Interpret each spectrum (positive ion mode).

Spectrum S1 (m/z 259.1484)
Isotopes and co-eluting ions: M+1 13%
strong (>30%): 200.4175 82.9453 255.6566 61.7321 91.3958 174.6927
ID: Likely inorganic or metal-containing ion. This scan alone may not settle the call. (p = 0.78). Retention time: 868 s. CE 30.

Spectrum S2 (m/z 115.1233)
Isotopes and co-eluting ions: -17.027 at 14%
strong (>30%): 72.0810 [C4H10N+ (C2H5N lost)]
medium (5-30%): 55.0546 [C4H7+ (C2H8N2 lost)] 56.3621 55.7436 66.5106
ID: Ion C6H15N2+, likely [M+H]+ of C6H14N2; structure open. (p = 0.74). Retention time: 868 s. CE 30.

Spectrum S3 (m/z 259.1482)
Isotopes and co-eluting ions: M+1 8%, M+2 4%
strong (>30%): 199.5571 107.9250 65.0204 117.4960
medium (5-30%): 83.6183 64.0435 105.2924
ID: Likely inorganic or metal-containing ion. This scan alone may not settle the call. (p = 0.78). Retention time: 871 s. CE 30.

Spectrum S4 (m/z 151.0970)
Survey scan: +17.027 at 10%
strong (>30%): 89.0599 [C4H9O2+ (C2H6O2 lost)]
medium (5-30%): 60.5618
weak (<5%): 75.0018
ID: Ion C6H15O4+, likely [M+H]+ of C6H14O4; structure open. This scan alone may not settle the call. (p = 0.79). Retention time: 871 s. CE 30.
Structure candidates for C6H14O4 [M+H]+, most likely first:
- Triethylene glycol, OCCOCCOCCO 0.37
- none of these 0.63

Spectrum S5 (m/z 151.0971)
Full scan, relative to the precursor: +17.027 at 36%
strong (>30%): 89.0600 [C4H9O2+ (piece *CCOCCO)]
medium (5-30%): 151.0973 [C6H15O4+ (precursor)] 77.9421 82.5586 81.3281
ID: Likely Triethylene glycol, OCCOCCOCCO (C6H14O4, [M+H]+). Likely class: Organooxygen compounds. This scan alone may not settle the call. (p = 0.74). Retention time: 868 s. CE 30.
Structure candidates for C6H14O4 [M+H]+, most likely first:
- Triethylene glycol, OCCOCCOCCO 0.74
- none of these 0.26

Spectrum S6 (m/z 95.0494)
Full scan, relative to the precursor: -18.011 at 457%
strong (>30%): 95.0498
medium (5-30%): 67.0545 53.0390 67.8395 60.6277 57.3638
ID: Ion C6H7O+, likely [M+H]+ of C6H6O; structure open. Retention time: 868 s. CE 30.

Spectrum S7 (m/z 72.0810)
strong (>30%): 72.0810 [C4H10N+ (precursor)]
medium (5-30%): 55.0547 [C4H7+ (NH3 lost)]
weak (<5%): 57.0576 53.2208 57.3013
ID: The ion is C4H10N+. (p = 1.00). Retention time: 870 s. CE 30.

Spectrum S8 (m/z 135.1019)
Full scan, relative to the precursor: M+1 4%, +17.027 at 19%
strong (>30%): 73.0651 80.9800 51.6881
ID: The ion is C6H15O3+. This scan alone may not settle the call. Some main peaks are unassigned, so the spectrum may be mixed. Retention time: 869 s. CE 30.

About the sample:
Organism or sample type: Homo sapiens
Mass spectrometer: Thermo Q Exactive Plus Orbitrap
Time: time point 2
Material: jejunum lumen supernatant
Method: HILIC, positive mode
Run details: factor: Time point 2
Project: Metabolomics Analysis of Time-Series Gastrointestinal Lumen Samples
